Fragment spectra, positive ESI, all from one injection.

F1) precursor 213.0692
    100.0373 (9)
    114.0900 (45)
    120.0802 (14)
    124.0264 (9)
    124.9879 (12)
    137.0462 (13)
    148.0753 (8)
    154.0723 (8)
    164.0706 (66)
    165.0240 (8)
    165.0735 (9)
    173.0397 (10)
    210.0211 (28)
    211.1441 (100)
No confident formula. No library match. Retention 4.3 min.

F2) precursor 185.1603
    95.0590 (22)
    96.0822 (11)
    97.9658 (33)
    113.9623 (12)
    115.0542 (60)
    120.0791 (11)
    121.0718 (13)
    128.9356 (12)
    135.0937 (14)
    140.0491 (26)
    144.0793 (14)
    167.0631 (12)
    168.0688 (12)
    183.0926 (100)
No confident formula. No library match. Retention 4.3 min.

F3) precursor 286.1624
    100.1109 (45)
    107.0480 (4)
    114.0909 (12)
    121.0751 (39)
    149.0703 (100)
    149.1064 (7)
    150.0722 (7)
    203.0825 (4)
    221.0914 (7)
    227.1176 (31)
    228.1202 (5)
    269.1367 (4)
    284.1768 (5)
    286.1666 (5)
Best ion formula, uncertain: C15H20N5O+. This scan alone may not settle the call. Confidence 0.82. Retention 4.4 min.
Peaks: 286.1666: precursor | 227.1176: C14H15N2O+ (loss of CH5N3) | 149.1064: C9H13N2+ (loss of C6H7N3O) | 149.0703: C8H9N2O+ (loss of C7H11N3) | 121.0751: C7H9N2+ (loss of C8H11N3O) | 114.0909: C6H12NO+ (loss of C9H8N4) | 100.1109: C6H14N+ (loss of C9H6N4O)

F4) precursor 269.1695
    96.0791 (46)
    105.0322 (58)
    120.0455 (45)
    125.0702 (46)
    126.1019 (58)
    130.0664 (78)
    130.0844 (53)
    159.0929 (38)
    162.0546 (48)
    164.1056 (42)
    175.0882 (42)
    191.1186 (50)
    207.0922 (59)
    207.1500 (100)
No confident formula. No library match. Retention 4.4 min.

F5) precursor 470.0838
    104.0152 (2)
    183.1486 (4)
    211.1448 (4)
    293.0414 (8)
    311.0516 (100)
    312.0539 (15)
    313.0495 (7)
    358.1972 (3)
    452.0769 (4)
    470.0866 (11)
Likely formula C19H23N3O5S3 ([M+H]+, ion C19H24N3O5S3+). Likely class: Carboxylic acids and derivatives. Confidence 0.89. Retention 4.5 min.
Structure candidates for C19H23N3O5S3 [M+H]+, most likely first: CC1(C(=O)O)CSC(CC(O)C2CSC(C3CS(=O)C(c4ccccc4O)=N3)N2)=N1 (in silico) 0.15 | CC1(C(=O)O)CSC(CC(O)C2CSC(C3CSC(c4c(O)cccc4O)=N3)N2)=N1 (in silico) 0.03 | none of these 0.82

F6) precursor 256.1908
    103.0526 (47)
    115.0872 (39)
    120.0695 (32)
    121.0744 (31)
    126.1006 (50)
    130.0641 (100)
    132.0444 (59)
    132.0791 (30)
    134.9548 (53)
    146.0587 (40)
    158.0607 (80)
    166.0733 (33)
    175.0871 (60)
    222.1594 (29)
No confident formula. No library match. Retention 4.5 min.

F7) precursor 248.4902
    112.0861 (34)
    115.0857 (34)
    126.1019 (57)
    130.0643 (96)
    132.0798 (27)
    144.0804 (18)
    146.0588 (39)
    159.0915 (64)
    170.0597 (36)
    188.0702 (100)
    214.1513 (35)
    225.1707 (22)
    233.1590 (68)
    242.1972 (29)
No confident formula. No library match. Retention 4.6 min.

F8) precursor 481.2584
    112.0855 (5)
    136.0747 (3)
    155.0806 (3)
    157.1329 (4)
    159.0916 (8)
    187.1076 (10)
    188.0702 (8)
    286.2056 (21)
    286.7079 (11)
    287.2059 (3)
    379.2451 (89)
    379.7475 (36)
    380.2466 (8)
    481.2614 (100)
Best ion formula, uncertain: C20H42NaO11+. This ion alone may not settle the call. Much of the strong signal is not assigned to this ion. Retention 4.7 min.

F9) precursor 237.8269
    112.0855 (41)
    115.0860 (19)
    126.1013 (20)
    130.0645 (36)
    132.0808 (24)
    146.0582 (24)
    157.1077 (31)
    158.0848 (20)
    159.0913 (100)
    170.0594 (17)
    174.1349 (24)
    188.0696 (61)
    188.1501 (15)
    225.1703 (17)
No confident formula. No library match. Retention 4.7 min.

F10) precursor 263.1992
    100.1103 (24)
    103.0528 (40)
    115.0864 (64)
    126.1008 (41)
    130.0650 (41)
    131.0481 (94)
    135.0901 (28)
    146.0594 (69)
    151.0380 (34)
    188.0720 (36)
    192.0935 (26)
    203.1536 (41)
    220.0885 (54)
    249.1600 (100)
Fragments with one fitting formula: 115.0864 C5H11N2O+, 100.1103 C6H14N+. No confident formula. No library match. Retention 4.7 min.

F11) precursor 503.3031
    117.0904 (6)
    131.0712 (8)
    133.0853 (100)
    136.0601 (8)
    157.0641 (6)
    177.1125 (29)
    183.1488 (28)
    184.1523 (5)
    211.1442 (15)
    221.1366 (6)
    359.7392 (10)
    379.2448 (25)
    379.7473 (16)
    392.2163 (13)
[M+H]+ of C22H46O12, probably undecaethylene glycol, OCCOCCOCCOCCOCCOCCOCCOCCOCCOCCOCCO. Likely class: Organooxygen compounds. This scan alone may not settle the call. Confidence 0.77. Retention 4.8 min.
Peaks: 221.1366: C10H21O5+ from *CCOCCOCCOCCOCCO | 177.1125: C8H17O4+ from *CCOCCOCCOCCO | 157.0641: C11H9O+ | 133.0853: C6H13O3+ from *CCOCCOCCO | 131.0712: C6H11O3+ | 117.0904: C6H13O2+
Structure candidates for C22H46O12 [M+H]+, most likely first: undecaethylene glycol, OCCOCCOCCOCCOCCOCCOCCOCCOCCOCCOCCO 0.77 | none of these 0.23

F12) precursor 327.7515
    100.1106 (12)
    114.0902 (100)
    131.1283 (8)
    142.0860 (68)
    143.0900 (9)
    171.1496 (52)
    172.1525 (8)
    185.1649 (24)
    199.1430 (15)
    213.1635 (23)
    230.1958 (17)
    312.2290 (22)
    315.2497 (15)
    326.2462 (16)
Fragments with one fitting formula: 100.1106 C6H14N+. No confident formula. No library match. Retention 4.8 min.

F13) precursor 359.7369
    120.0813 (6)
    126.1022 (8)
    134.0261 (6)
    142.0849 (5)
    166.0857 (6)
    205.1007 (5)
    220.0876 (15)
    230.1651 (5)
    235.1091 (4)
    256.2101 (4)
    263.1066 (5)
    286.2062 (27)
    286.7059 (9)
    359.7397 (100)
No confident formula. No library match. Retention 4.8 min.

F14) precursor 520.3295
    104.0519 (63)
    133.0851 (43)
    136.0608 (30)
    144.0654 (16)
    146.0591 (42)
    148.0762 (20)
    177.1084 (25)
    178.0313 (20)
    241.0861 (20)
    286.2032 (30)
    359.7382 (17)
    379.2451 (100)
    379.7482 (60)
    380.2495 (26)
Best ion formula, uncertain: C22H50NO12+. This scan alone may not settle the call. Retention 4.8 min.

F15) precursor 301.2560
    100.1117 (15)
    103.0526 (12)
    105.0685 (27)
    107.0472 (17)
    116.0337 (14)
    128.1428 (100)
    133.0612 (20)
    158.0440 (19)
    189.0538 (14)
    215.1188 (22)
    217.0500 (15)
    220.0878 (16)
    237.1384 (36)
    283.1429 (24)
Fragments with one fitting formula: 128.1428 C8H18N+, 100.1117 C6H14N+. No confident formula. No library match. Retention 4.9 min.

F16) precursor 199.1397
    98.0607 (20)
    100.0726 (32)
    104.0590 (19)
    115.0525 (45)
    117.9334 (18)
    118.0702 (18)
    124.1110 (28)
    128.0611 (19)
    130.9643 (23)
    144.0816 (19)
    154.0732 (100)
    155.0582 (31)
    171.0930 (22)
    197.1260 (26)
No confident formula. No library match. Retention 4.9 min.

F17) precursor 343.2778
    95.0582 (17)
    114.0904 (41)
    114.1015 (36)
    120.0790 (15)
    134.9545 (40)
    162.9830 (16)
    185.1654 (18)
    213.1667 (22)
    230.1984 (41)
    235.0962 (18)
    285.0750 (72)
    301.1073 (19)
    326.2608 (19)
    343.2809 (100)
Best ion formula, uncertain: C16H35N6O2+. This scan alone may not settle the call. Retention 5.0 min.

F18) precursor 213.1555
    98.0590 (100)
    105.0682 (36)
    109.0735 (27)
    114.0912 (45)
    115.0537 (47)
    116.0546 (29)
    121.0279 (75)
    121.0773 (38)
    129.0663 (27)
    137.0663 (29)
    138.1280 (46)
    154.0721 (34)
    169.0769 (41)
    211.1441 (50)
Best ion formula, uncertain: C7H17N8+. Possibly formed in the source. Much of the strong signal is not assigned to this ion. Retention 5.0 min.

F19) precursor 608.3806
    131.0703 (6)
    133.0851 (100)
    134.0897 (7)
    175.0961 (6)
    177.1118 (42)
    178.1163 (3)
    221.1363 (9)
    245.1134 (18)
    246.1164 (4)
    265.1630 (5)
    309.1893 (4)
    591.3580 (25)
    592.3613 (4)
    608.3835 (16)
[M+NH4]+ of C26H54O14, probably HO-PEG13-OH, OCCOCCOCCOCCOCCOCCOCCOCCOCCOCCOCCOCCOCCO. Likely class: Organooxygen compounds. Confidence 0.88. Retention 5.1 min.
Peaks: 608.3835: precursor | 591.3580: C26H55O14+ (loss of NH3) | 265.1630: C12H25O6+ from *CCOCCOCCOCCOCCOCCO | 245.1134: C15H17O3+ | 221.1363: C10H21O5+ from *CCOCCOCCOCCOCCO | 177.1118: C8H17O4+ from *CCOCCOCCOCCO | 175.0961: C8H15O4+ | 133.0851: C6H13O3+ from *CCOCCOCCO | 131.0703: C6H11O3+
Structure candidates for C26H54O14 [M+NH4]+, most likely first: HO-PEG13-OH, OCCOCCOCCOCCOCCOCCOCCOCCOCCOCCOCCOCCOCCO 0.88 | none of these 0.12

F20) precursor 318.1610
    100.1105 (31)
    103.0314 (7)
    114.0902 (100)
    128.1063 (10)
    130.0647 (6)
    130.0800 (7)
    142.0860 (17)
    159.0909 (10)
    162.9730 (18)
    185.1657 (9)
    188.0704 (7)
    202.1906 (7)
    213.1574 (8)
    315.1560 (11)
Best ion formula, uncertain: C13H24N3O6+. The call may need more than this one scan. Confidence 0.57. Retention 5.1 min.
Peaks: 213.1574: C11H21N2O2+ (loss of C2H3NO4) | 202.1906: C10H24N3O+ (loss of C3O5) | 188.0704: C11H10NO2+ (loss of C2H14N2O4) | 185.1657: C10H21N2O+ (loss of C3H3NO5) | 159.0909: C10H11N2+ (loss of C3H13NO6) | 142.0860: C7H12NO2+ (loss of C6H12N2O4) | 130.0647: C9H8N+ (loss of C4H16N2O6) | 128.1063: C7H14NO+ (loss of C6H10N2O5) | 114.0902: C6H12NO+ | 100.1105: C6H14N+

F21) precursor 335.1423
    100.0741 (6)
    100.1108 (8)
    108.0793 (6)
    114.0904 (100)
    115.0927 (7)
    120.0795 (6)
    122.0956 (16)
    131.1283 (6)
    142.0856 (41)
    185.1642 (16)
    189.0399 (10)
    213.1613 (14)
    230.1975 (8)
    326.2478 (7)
Fragments with one fitting formula: 131.1283 C5H15N4+, 100.1108 C6H14N+. Formula candidates: C13H23N2O8+ (score 0.34, explains 72%); C17H23N2O3S+ (score 0.09, explains 81%). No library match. Retention 5.1 min.

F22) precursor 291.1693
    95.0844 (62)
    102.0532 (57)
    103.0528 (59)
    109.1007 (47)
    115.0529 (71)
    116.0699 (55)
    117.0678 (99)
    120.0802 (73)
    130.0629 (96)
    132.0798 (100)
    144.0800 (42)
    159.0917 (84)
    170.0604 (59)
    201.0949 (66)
Fragments with one fitting formula: 116.0699 C5H10NO2+, 102.0532 C4H8NO2+. Formula candidates: C16H23N2O3+ (score 0.49, explains 90%). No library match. Retention 5.1 min.

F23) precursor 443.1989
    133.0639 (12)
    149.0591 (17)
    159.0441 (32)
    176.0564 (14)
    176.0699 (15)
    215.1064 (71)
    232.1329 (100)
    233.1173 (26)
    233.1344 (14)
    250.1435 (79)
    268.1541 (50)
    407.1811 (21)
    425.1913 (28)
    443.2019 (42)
[M+H]+ of C20H30N2O9, probably Amicoumacin B, CC(C)CC(NC(=O)C(O)C(O)C(N)CC(=O)O)C(O)Cc1cccc(O)c1C(=O)O. Likely class: Carboxylic acids and derivatives. Confidence 0.74. Retention 5.1 min.
Peaks: 443.2019: precursor | 425.1913: C20H29N2O8+ (loss of H2O) | 407.1811: C20H27N2O7+ (loss of 2 H2O) | 268.1541: C14H22NO4+ from *NC(CC(C)C)C(O)Cc1cccc(O)c1C(=O)O | 250.1435: C14H20NO3+ (loss of C6H11NO6) | 233.1173: C14H17O3+ | 232.1329: C14H18NO2+ | 215.1064: C14H15O2+ | 176.0699: C10H10NO2+ | 159.0441: C10H7O2+ | 149.0591: C9H9O2+ | 133.0639: C9H9O+
Structure candidates for C20H30N2O9 [M+H]+, most likely first: Amicoumacin B, CC(C)CC(NC(=O)C(O)C(O)C(N)CC(=O)O)C(O)Cc1cccc(O)c1C(=O)O 0.74 | none of these 0.26

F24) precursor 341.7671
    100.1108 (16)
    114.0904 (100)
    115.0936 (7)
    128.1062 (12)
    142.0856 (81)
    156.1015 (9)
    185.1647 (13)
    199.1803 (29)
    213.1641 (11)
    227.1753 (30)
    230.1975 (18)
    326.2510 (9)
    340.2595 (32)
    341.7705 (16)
Fragments with one fitting formula: 100.1108 C6H14N+. No confident formula. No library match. Retention 5.2 min.

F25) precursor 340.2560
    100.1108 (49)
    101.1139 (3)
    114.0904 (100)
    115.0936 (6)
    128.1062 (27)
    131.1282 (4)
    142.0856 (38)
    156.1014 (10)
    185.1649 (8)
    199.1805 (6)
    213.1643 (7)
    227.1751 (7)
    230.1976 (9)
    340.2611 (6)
Fragments with one fitting formula: 100.1108 C6H14N+. Formula candidates: C18H34N3O3+ (score 0.24, explains 88%). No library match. Retention 5.2 min.

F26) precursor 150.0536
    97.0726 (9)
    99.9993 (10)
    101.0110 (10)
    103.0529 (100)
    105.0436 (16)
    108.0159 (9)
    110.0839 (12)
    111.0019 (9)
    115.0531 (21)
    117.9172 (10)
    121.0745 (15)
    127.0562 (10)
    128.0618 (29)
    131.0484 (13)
Best ion formula, uncertain: C8H8NO2+. Much of the strong signal is not assigned to this ion. Retention 5.2 min.

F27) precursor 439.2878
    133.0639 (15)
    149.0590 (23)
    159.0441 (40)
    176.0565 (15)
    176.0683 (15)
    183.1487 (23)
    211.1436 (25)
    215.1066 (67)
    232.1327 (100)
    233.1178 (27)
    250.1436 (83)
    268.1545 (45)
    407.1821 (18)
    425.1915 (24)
Best ion formula, uncertain: C22H39N4O5+. Confidence 0.59. Retention 5.2 min.
Peaks: 268.1545: C14H22NO4+ (loss of C8H17N3O) | 250.1436: C14H20NO3+ (loss of C8H19N3O2) | 233.1178: C14H17O3+ | 232.1327: C14H18NO2+ | 215.1066: C14H15O2+ | 211.1436: C11H19N2O2+ | 183.1487: C10H19N2O+ | 159.0441: C10H7O2+ | 149.0590: C9H9O2+ | 133.0639: C9H9O+

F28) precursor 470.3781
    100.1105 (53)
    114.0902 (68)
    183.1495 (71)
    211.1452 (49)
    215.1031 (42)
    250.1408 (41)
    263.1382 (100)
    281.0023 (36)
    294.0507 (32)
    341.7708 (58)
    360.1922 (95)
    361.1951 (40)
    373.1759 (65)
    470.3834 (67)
Fragments with one fitting formula: 100.1105 C6H14N+. No confident formula. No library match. Retention 5.3 min.

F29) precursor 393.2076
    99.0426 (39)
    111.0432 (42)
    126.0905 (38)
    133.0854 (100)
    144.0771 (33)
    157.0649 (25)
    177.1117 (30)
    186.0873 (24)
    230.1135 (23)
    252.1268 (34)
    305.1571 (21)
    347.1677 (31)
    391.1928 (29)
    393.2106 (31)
Losses from the precursor: C2H6O to 347.1677. No confident formula. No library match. Retention 5.4 min.

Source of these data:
Species: Photorhabdus or Xenorhabdus
MS platform: impact
Study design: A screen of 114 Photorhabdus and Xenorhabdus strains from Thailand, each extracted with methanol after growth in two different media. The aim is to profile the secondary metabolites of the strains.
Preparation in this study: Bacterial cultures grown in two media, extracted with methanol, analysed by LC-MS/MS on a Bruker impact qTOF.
Extract: methanol
Material: bacterial culture extract
Method: Bruker impact qTOF LC-MS/MS
Data set: PhotoXeno Thai screen
